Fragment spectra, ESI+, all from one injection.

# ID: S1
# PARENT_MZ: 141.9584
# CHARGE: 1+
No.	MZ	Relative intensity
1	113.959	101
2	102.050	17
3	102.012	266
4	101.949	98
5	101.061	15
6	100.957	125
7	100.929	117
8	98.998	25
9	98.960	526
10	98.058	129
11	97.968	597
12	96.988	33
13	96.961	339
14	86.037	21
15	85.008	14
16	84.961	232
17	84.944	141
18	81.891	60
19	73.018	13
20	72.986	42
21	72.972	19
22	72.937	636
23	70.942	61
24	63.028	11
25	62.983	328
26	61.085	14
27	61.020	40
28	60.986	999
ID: Reads as inorganic or metal-containing ion. (p = 0.80). Retention 0.6 min.

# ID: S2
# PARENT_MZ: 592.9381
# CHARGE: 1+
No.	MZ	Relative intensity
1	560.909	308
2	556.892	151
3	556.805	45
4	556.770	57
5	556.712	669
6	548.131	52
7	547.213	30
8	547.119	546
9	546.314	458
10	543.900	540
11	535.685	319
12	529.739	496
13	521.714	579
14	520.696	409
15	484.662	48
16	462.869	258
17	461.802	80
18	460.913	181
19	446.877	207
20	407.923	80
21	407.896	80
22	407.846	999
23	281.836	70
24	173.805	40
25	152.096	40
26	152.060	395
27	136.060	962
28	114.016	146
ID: Reads as inorganic or metal-containing ion. (p = 0.65). Retention 0.5 min.

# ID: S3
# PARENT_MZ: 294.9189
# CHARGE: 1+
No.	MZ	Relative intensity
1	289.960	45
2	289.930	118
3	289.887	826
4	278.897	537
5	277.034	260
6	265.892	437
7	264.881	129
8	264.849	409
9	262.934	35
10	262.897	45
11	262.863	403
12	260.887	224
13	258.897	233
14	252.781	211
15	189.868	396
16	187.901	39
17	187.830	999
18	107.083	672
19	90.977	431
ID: Reads as inorganic or metal-containing ion. (p = 0.65). Retention 0.5 min.

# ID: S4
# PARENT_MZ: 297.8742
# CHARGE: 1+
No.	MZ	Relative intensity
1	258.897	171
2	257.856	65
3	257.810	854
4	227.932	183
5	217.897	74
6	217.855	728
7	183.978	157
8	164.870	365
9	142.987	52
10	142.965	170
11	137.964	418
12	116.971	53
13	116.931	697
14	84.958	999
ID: Reads as inorganic or metal-containing ion. (p = 0.65). Retention 0.6 min.

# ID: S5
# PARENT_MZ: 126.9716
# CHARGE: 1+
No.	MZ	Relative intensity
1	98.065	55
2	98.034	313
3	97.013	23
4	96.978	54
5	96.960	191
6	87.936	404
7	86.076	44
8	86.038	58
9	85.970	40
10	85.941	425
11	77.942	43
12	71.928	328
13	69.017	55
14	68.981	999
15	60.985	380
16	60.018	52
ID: Reads as inorganic or metal-containing ion. (p = 0.65). Retention 0.6 min.

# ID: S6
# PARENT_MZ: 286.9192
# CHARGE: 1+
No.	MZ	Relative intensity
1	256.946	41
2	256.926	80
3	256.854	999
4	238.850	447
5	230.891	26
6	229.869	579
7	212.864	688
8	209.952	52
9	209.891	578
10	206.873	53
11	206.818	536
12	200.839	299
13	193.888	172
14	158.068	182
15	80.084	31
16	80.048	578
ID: Reads as inorganic or metal-containing ion. (p = 0.65). Retention 0.4 min.

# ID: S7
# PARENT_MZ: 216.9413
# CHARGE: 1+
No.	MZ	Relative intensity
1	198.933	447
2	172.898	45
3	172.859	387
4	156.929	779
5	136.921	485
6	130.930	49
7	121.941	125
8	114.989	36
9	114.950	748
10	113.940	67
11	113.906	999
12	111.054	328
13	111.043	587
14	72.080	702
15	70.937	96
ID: Reads as inorganic or metal-containing ion. (p = 0.65). Retention 0.4 min.

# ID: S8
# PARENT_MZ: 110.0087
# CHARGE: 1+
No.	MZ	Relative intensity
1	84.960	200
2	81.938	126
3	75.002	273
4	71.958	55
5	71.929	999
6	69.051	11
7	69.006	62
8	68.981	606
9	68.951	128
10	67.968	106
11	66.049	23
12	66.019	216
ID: Reads as inorganic or metal-containing ion. This scan alone may not settle the call. (p = 0.78). Retention 0.6 min.

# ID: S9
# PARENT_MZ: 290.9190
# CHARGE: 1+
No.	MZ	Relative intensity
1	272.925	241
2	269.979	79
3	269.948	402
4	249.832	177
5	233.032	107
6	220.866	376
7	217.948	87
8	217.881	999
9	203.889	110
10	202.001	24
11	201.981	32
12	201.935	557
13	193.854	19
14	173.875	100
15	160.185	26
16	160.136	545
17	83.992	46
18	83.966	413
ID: Reads as inorganic or metal-containing ion. (p = 0.65). Retention 0.6 min.

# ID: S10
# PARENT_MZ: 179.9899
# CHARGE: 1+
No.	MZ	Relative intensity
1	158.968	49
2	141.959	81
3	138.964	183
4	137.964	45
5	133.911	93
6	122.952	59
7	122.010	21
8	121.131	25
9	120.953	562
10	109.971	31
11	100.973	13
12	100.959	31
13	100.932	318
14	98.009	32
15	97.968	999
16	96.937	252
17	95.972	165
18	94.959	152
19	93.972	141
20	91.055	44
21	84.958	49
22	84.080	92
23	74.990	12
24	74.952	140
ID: Reads as inorganic or metal-containing ion. (p = 0.80). Retention 0.7 min.

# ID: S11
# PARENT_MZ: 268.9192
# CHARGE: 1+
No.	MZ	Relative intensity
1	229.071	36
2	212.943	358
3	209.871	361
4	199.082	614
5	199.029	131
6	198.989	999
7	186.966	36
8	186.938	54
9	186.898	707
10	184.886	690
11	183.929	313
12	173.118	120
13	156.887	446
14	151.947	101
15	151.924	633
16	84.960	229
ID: Reads as inorganic or metal-containing ion. (p = 0.65). Retention 0.5 min.

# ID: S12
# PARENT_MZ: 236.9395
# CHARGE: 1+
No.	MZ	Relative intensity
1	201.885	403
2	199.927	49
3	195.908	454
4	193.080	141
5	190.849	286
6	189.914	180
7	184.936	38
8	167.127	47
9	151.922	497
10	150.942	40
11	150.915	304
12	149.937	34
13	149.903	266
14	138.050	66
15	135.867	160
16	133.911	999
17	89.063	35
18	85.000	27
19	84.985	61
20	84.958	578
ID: Reads as inorganic or metal-containing ion. (p = 0.65). Retention 0.5 min.

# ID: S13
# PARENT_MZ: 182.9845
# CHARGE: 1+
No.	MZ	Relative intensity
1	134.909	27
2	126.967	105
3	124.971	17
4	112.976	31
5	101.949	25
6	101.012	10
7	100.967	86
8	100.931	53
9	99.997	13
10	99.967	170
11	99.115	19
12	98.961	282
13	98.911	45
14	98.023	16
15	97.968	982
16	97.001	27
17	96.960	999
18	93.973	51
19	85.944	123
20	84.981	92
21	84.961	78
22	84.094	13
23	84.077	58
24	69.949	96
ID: Reads as inorganic or metal-containing ion. (p = 0.80). Retention 0.7 min.

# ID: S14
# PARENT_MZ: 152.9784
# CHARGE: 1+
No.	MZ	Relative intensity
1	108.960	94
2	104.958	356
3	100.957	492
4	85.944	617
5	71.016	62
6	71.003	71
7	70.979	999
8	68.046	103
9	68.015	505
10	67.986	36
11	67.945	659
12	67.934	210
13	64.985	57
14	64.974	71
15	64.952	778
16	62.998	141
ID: Reads as inorganic or metal-containing ion. (p = 0.65). Retention 0.5 min.

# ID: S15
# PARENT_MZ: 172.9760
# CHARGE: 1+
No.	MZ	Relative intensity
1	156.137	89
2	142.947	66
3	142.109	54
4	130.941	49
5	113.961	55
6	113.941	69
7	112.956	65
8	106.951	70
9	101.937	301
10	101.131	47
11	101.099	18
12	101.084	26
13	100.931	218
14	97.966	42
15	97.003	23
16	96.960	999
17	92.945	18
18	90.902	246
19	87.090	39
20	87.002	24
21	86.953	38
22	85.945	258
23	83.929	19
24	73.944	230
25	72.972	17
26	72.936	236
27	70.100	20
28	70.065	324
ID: Reads as inorganic or metal-containing ion. (p = 0.80). Retention 0.6 min.

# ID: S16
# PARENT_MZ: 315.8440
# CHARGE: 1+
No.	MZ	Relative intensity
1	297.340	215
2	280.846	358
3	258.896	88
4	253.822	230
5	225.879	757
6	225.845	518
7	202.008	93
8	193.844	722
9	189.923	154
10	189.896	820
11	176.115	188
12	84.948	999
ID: Reads as inorganic or metal-containing ion. (p = 0.65). Retention 0.7 min.

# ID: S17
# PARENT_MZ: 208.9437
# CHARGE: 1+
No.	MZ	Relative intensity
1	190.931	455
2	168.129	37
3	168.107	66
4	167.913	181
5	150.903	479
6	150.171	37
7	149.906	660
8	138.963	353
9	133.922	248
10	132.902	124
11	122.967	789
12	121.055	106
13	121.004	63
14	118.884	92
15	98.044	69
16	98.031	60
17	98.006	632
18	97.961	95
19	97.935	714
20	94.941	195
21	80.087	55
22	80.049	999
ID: Reads as inorganic or metal-containing ion. (p = 0.65). Retention 0.7 min.

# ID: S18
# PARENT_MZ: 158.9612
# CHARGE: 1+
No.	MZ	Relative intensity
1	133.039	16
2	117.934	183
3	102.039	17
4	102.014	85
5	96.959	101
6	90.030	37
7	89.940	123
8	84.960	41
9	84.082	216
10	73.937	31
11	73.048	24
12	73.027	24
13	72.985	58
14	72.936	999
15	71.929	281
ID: Reads as inorganic or metal-containing ion. (p = 0.80). Retention 0.7 min.

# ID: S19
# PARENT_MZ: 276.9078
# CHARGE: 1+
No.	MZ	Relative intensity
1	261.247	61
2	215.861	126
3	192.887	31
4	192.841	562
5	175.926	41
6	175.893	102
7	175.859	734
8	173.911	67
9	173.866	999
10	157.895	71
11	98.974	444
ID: Reads as inorganic or metal-containing ion. (p = 0.65). Retention 0.6 min.

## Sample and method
Species: Homo sapiens
Acquired on: 6540 Q-TOF LC/MS
Preparation in this study: Intracellular metabolites extracted with cold acetonitrile/water and methanol:ACN:water; HSS T3 C18 reversed-phase UPLC, Agilent 6540 Q-TOF, positive mode, data-dependent MS/MS.
Run details: time: 16 h; treatment: IL-12/IL-18 plus anti-CD3/CD28; material: MAIT cells (CD161+ TCR Va7.2+), intracellular extract
Study: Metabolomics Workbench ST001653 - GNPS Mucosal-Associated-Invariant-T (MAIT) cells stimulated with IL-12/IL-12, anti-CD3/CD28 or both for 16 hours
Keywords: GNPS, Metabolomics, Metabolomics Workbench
